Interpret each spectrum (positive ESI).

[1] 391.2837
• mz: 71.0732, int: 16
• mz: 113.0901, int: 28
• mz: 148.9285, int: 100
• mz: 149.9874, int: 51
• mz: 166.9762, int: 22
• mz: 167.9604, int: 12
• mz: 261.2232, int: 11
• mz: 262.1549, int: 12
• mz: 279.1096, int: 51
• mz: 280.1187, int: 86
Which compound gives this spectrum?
Ion formula probably C24H39O4+. A better scan would help confirm this. Much of the strong signal is not assigned to this ion. Retention 33.4 min.

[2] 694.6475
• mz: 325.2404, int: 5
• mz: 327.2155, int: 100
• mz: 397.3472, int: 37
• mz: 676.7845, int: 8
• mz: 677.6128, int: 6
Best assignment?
Ion formula probably C47H84NO2+. A better scan would help confirm this. Much of the strong signal is not assigned to this ion. Retention 28.8 min.

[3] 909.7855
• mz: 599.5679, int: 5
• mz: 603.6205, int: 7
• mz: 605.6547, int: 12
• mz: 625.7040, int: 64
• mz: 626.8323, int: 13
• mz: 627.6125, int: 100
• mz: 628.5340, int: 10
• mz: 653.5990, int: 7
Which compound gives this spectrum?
Ion formula C57H106NaO6+; adduct and structure open. A better scan would help confirm this. Retention 28.5 min.

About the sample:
Source: Homo sapiens
Study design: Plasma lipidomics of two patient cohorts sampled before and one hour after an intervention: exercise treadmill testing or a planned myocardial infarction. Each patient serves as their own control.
Sample metadata: method: LC-MS positive mode, Orbitrap Velos, CSH column; extract: modified Folch chloroform/methanol; material: plasma
Title: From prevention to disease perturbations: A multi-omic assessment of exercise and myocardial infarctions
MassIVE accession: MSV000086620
